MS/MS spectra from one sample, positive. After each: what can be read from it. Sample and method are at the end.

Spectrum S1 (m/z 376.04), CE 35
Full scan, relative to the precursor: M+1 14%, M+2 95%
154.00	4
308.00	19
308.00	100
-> Likely Prochloraz, CCCN(CCOc1c(Cl)cc(Cl)cc1Cl)C(=O)n1ccnc1 or a close isomer (C15H16Cl3N3O2, [M+H]+). Retention time: 2508 s.
Chance of each structure for C15H16Cl3N3O2 [M+H]+: Prochloraz, CCCN(CCOc1c(Cl)cc(Cl)cc1Cl)C(=O)n1ccnc1: 0.49; something else: 0.51

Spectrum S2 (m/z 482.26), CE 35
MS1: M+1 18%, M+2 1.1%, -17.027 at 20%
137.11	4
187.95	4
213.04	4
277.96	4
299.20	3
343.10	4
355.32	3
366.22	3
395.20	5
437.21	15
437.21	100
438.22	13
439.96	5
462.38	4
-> Ion formula probably C21H40NO11+. The call may need more than this one scan. Retention time: 2619 s.

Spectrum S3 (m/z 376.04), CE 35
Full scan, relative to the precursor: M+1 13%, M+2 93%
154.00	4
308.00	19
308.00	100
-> Likely Prochloraz, CCCN(CCOc1c(Cl)cc(Cl)cc1Cl)C(=O)n1ccnc1 or a close isomer (C15H16Cl3N3O2, [M+H]+). Retention time: 2872 s.
Chance of each structure for C15H16Cl3N3O2 [M+H]+: Prochloraz, CCCN(CCOc1c(Cl)cc(Cl)cc1Cl)C(=O)n1ccnc1: 0.49; something else: 0.51

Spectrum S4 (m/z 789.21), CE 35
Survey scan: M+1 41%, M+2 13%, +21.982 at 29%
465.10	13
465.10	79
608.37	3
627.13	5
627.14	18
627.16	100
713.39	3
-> Ion formula probably C33H41O22+. Retention time: 1384 s.

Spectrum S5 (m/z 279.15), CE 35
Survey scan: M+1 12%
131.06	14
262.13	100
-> Ion formula probably C11H23N2O6+. Retention time: 1062 s.

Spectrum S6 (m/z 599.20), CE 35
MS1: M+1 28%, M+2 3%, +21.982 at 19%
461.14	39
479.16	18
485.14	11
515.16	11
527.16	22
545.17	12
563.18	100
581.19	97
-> Ion formula probably C27H35O15+. Retention time: 2128 s.

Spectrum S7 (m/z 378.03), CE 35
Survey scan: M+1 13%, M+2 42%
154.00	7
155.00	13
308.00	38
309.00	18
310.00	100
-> Ion formula probably C15H17Cl3N3O2+. The selected precursor is its M+2 isotope peak. Retention time: 3018 s.

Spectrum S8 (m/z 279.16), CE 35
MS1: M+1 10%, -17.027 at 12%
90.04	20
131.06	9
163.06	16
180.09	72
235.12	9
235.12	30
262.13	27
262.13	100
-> Ion formula probably C11H23N2O6+. Retention time: 1374 s.

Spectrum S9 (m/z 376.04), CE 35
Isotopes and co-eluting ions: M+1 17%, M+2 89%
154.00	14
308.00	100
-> [M+H]+ of C15H16Cl3N3O2: Prochloraz, CCCN(CCOc1c(Cl)cc(Cl)cc1Cl)C(=O)n1ccnc1, or an isomer much like it. Retention time: 3021 s.
Chance of each structure for C15H16Cl3N3O2 [M+H]+: Prochloraz, CCCN(CCOc1c(Cl)cc(Cl)cc1Cl)C(=O)n1ccnc1: 0.47; something else: 0.53

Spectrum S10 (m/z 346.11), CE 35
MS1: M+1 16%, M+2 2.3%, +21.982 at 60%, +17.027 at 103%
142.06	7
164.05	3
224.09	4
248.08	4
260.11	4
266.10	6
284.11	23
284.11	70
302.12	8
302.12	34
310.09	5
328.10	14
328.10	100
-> Ion formula probably C14H20NO9+. Retention time: 1643 s.

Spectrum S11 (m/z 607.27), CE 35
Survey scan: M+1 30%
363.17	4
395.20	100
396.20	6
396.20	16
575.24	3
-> Likely formula C33H38N2O9 ([M+H]+, ion C33H39N2O9+). Retention time: 3031 s.
Chance of each structure for C33H38N2O9 [M+H]+: COC(=O)C1C2CC3c4[nH]c5cc(OC)ccc5c4CCN3CC2=CC(OC(=O)c2cc(OC)c(OC)c(OC)c2)C1OC: 0.22; COC(=O)C1=C2Nc3cc(OC)c(OC)cc3C23CCN2CC=CC(C(C)OC(=O)c4cc(OC)c(OC)c(OC)c4)(C1)C23 (in silico): 0.06; something else: 0.72

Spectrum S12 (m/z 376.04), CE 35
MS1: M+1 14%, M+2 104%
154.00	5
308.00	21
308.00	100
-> Likely Prochloraz, CCCN(CCOc1c(Cl)cc(Cl)cc1Cl)C(=O)n1ccnc1 or a close isomer (C15H16Cl3N3O2, [M+H]+). Retention time: 1592 s.
Chance of each structure for C15H16Cl3N3O2 [M+H]+: Prochloraz, CCCN(CCOc1c(Cl)cc(Cl)cc1Cl)C(=O)n1ccnc1: 0.49; something else: 0.51

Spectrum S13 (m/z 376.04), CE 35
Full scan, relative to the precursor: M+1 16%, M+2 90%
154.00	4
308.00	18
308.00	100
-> Likely Prochloraz, CCCN(CCOc1c(Cl)cc(Cl)cc1Cl)C(=O)n1ccnc1 or a close isomer (C15H16Cl3N3O2, [M+H]+). Retention time: 1701 s.
Chance of each structure for C15H16Cl3N3O2 [M+H]+: Prochloraz, CCCN(CCOc1c(Cl)cc(Cl)cc1Cl)C(=O)n1ccnc1: 0.49; something else: 0.51

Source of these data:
Source given for the study: Lotus japonicus
Acquired on: LTQ-FT (Thermo Fisher Scientific)
Sample metadata: ecotype: MG-20; organism: Lotus japonicus; tissue: flower
Project: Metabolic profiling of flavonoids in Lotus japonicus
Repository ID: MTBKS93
